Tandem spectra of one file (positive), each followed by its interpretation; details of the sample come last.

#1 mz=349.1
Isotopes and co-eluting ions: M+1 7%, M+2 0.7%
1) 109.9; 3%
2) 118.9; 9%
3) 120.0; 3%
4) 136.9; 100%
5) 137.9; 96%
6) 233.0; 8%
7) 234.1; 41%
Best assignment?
Reads as inorganic or metal-containing ion. (p = 0.65). tR 1121 s. Energy setting: 35.

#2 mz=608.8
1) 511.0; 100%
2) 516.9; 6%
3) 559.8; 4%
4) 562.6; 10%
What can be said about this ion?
Reads as inorganic or metal-containing ion. (p = 0.65) The spectrum may be mixed. tR 672 s. Energy setting: 35.

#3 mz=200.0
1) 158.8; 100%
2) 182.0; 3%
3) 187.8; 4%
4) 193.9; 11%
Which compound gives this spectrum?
Reads as inorganic or metal-containing ion. (p = 0.65). tR 508 s. Energy setting: 35.

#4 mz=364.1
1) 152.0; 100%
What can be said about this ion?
Reads as inorganic or metal-containing ion. (p = 0.65) The spectrum may be mixed. tR 1129 s. Energy setting: 35.

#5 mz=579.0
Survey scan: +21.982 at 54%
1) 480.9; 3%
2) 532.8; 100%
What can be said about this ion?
Reads as inorganic or metal-containing ion. (p = 0.65). tR 668 s. Energy setting: 35.

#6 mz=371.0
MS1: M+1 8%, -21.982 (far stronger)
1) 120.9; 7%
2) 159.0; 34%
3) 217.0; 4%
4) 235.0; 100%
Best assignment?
Reads as inorganic or metal-containing ion. (p = 0.65). tR 775 s. Energy setting: 35.

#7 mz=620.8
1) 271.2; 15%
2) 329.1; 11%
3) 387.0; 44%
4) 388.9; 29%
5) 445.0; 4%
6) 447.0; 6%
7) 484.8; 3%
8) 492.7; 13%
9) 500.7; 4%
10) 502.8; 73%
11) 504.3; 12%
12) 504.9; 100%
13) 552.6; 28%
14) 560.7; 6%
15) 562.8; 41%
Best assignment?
Reads as inorganic or metal-containing ion. (p = 0.65). tR 687 s. Energy setting: 35.

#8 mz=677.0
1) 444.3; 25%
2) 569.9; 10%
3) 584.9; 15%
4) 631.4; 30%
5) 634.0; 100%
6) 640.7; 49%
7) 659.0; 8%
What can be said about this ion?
Reads as inorganic or metal-containing ion. (p = 0.65). tR 513 s. Energy setting: 35.

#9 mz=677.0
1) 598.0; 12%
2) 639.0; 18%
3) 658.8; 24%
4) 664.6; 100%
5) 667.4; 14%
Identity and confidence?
Reads as inorganic or metal-containing ion. (p = 0.65). tR 560 s. Energy setting: 35.

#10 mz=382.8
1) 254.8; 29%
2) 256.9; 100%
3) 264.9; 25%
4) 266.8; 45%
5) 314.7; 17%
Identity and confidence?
Reads as inorganic or metal-containing ion. (p = 0.65). tR 690 s. Energy setting: 35.

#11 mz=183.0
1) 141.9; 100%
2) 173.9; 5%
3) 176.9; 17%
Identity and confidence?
Reads as inorganic or metal-containing ion. (p = 0.65). tR 545 s. Energy setting: 35.

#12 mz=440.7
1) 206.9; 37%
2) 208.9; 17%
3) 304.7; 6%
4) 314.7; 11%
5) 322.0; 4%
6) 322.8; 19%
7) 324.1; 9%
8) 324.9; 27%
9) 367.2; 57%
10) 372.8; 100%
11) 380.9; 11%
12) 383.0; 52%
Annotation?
Reads as inorganic or metal-containing ion. (p = 0.65). tR 691 s. Energy setting: 35.

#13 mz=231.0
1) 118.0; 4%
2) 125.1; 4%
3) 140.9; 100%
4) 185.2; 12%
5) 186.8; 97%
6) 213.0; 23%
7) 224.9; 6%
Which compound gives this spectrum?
Reads as inorganic or metal-containing ion. (p = 0.65). tR 1037 s. Energy setting: 35.

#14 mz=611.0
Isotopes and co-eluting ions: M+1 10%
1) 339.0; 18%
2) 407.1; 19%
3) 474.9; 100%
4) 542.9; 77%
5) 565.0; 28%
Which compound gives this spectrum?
Reads as inorganic or metal-containing ion. (p = 0.80). tR 639 s. Energy setting: 35.

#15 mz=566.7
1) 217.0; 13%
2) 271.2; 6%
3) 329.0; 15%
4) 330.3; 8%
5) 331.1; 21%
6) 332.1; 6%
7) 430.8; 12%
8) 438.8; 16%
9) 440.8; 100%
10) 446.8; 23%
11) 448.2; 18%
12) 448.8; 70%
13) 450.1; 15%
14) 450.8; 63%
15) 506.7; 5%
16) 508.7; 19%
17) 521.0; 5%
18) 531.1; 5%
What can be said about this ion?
Reads as inorganic or metal-containing ion. (p = 0.65). tR 688 s. Energy setting: 35.

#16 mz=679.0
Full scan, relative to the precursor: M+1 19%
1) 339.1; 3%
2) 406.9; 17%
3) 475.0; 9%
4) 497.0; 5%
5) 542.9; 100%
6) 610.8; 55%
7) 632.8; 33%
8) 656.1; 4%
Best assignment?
Reads as inorganic or metal-containing ion. (p = 0.65). tR 640 s. Energy setting: 35.

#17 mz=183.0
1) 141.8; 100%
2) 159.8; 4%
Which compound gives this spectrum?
Reads as inorganic or metal-containing ion. (p = 0.65). tR 468 s. Energy setting: 35.

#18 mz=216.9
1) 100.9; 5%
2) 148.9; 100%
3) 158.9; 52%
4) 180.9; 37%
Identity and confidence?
Reads as inorganic or metal-containing ion. (p = 0.65) The spectrum may be mixed. tR 682 s. Energy setting: 35.

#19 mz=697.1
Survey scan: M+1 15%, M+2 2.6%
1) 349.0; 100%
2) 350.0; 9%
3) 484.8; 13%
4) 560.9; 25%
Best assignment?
Reads as inorganic or metal-containing ion. A better scan would help confirm this. (p = 0.78). tR 1120 s. Energy setting: 35.

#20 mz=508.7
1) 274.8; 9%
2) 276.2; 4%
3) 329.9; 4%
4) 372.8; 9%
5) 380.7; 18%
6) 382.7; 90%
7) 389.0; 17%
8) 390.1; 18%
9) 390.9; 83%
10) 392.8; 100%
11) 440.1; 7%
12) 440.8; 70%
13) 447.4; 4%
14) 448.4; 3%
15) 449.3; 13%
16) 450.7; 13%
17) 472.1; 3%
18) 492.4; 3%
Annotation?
Reads as inorganic or metal-containing ion. (p = 0.65). tR 688 s. Energy setting: 35.

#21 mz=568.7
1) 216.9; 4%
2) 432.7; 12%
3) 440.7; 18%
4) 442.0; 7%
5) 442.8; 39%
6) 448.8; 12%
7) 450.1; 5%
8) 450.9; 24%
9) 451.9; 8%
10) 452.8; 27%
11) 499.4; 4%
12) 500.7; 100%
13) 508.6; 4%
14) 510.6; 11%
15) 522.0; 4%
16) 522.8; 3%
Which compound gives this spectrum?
Reads as inorganic or metal-containing ion. (p = 0.65). tR 687 s. Energy setting: 35.

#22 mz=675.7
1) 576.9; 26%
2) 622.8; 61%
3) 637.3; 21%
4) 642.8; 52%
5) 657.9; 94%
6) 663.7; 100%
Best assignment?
Reads as inorganic or metal-containing ion. (p = 0.65). tR 490 s. Energy setting: 35.

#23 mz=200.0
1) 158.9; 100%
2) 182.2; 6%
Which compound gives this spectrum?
Reads as inorganic or metal-containing ion. (p = 0.65). tR 557 s. Energy setting: 35.

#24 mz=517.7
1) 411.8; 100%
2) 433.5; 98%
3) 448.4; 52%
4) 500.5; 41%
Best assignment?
Reads as inorganic or metal-containing ion. (p = 0.65) The spectrum may be mixed. tR 586 s. Energy setting: 35.

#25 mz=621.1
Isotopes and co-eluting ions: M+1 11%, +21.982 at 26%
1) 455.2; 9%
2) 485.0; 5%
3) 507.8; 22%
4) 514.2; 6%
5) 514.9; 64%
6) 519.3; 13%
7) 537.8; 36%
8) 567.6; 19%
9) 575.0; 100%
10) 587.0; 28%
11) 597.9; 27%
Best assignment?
Reads as inorganic or metal-containing ion. (p = 0.65). tR 656 s. Energy setting: 35.

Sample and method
Listed for the study as a whole: food metagenome, blank sample
Mass spectrometer: LTQ-FT (Thermo Fisher Scientific)
Sample: food: Pork hum; organism: food metagenome
Dataset: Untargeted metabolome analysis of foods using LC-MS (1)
